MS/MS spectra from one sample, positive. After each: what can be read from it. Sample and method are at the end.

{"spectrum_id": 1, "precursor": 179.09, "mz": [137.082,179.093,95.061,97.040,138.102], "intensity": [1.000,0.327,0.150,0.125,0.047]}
By mass alone: 97.040 C4H5N2O+, 95.061 C5H7N2+. Eluted at 9.6 min.

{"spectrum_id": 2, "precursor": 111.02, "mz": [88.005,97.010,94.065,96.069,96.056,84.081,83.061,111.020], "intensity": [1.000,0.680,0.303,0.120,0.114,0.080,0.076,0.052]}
Unknown. Eluted at 10.1 min.

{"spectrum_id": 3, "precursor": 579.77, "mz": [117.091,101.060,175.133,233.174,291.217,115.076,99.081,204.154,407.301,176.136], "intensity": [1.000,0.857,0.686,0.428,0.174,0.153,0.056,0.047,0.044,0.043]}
By mass alone: 115.076 C6H11O2+, 101.060 C5H9O2+, 99.081 C6H11O+. Eluted at 10.1 min.

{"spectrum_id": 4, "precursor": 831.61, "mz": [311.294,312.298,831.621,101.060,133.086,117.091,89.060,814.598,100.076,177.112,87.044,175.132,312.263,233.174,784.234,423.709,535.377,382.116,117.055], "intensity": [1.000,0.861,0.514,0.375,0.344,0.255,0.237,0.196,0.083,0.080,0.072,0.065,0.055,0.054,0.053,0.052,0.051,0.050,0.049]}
By mass alone: 117.091 C6H13O2+, 101.060 C5H9O2+, 89.060 C4H9O2+, 87.044 C4H7O2+. Commonly read as 89.060 (polyethylene glycol unit), though other structures fit. Eluted at 9.4 min.

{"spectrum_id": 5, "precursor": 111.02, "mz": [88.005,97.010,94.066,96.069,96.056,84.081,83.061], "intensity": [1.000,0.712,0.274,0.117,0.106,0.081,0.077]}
No confident match or formula. Eluted at 9.5 min.

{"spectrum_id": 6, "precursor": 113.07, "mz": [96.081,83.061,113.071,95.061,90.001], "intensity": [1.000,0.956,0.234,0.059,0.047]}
By mass alone: 95.061 C5H7N2+, 83.061 C4H7N2+. Eluted at 9.6 min.

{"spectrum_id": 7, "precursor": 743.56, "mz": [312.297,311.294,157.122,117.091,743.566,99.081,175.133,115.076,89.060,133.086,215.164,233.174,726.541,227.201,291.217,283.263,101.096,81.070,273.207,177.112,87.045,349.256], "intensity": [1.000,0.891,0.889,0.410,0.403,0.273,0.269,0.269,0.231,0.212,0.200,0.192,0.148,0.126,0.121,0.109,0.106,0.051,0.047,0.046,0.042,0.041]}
By mass alone: 117.091 C6H13O2+, 101.096 C6H13O+, 89.060 C4H9O2+, 81.070 C6H9+. Commonly read as 89.060 (polyethylene glycol unit), though other structures fit. Eluted at 9.8 min.

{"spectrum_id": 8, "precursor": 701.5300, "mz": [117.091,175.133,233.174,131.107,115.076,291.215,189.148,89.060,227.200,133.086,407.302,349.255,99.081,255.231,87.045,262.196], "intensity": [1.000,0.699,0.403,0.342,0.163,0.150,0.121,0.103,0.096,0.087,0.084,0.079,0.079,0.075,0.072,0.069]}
By mass alone: 115.076 C6H11O2+, 99.081 C6H11O+, 89.060 C4H9O2+, 87.045 C4H7O2+. Eluted at 9.4 min.

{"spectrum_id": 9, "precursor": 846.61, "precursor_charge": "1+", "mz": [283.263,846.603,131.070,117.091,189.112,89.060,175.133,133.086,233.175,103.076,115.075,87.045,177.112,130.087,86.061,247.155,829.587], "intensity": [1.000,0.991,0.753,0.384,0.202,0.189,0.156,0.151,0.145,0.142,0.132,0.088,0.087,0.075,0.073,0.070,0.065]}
By mass alone: 130.087 C6H12NO2+, 103.076 C5H11O2+, 89.060 C4H9O2+, 87.045 C4H7O2+, 86.061 C4H8NO+. Commonly read as 89.060 (polyethylene glycol unit), though other structures fit. Eluted at 9.4 min.

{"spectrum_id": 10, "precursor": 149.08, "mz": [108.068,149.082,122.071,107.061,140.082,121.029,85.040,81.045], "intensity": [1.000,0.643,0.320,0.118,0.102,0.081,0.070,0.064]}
By mass alone: 81.045 C4H5N2+. Eluted at 9.5 min.

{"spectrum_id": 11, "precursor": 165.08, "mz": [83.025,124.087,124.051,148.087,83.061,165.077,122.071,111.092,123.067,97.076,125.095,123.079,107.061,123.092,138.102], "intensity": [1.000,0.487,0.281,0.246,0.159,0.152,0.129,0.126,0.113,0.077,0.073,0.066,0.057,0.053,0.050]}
No annotation. Eluted at 9.6 min.

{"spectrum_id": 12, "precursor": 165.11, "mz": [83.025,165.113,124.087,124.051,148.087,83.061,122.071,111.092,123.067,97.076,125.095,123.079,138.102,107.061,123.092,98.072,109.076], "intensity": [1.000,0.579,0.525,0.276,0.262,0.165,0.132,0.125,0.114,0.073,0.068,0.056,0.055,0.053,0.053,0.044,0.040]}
By mass alone: 111.092 C6H11N2+, 97.076 C5H9N2+, 83.061 C4H7N2+. Eluted at 9.6 min.

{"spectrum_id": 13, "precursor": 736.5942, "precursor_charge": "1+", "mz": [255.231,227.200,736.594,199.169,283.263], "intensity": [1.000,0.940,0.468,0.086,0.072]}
No confident match or formula. Eluted at 9.9 min.

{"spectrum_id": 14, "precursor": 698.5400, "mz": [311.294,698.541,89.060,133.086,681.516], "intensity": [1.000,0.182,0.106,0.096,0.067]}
By mass alone: 89.060 C4H9O2+. Eluted at 9.4 min.

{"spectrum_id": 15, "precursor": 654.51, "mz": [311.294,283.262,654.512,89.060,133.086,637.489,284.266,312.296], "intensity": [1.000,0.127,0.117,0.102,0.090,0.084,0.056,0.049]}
By mass alone: 89.060 C4H9O2+. Eluted at 9.8 min.

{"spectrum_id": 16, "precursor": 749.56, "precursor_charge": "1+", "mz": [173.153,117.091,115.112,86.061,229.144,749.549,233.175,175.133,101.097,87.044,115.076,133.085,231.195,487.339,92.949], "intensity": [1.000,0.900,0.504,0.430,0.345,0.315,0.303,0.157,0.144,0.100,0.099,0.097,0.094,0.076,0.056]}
By mass alone: 115.112 C7H15O+, 115.076 C6H11O2+, 101.097 C6H13O+, 87.044 C4H7O2+, 86.061 C4H8NO+. Eluted at 10.1 min.

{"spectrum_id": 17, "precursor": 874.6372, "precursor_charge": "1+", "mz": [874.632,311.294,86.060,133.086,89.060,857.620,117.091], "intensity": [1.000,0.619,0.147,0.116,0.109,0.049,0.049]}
By mass alone: 117.091 C6H13O2+, 89.060 C4H9O2+, 86.060 C4H8NO+. Commonly read as 89.060 (polyethylene glycol unit), though other structures fit. Eluted at 9.7 min.

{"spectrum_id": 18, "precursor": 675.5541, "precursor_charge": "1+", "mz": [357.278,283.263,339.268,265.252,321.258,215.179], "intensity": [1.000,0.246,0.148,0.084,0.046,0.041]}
Not annotated. Eluted at 9.5 min.

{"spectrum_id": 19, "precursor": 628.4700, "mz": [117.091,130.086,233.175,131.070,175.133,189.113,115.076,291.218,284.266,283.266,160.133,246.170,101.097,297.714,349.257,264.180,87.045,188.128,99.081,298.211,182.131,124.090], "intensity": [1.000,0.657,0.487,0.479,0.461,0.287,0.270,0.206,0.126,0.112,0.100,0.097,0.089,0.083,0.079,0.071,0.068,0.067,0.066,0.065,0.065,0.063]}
By mass alone: 115.076 C6H11O2+, 101.097 C6H13O+, 99.081 C6H11O+, 87.045 C4H7O2+. Eluted at 10.0 min.

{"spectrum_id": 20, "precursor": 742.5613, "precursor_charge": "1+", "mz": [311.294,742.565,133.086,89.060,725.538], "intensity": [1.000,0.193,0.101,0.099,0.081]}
By mass alone: 89.060 C4H9O2+. Eluted at 9.9 min.

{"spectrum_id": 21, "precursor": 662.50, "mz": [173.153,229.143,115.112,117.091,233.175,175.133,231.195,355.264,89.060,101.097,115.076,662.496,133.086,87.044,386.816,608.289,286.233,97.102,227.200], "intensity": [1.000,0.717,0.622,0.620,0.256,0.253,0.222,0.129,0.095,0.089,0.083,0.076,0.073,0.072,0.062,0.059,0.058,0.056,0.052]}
By mass alone: 115.076 C6H11O2+, 101.097 C6H13O+, 97.102 C7H13+, 89.060 C4H9O2+, 87.044 C4H7O2+. Eluted at 9.5 min.

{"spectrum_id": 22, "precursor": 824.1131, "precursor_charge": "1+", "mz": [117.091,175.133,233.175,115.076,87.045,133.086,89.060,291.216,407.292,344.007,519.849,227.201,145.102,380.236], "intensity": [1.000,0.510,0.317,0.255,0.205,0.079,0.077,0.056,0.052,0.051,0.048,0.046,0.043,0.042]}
By mass alone: 117.091 C6H13O2+, 89.060 C4H9O2+, 87.045 C4H7O2+. Eluted at 9.5 min.

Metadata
Sample origin: Homo sapiens
Mass spectrometer: Q Exactive
Study design: Fecal samples from participants of a citizen-science gut microbiome project (American Gut and UK gut) were analysed by mass spectrometry.
Method: Q Exactive
Material: feces
Title: AMG SeedGrant
Repository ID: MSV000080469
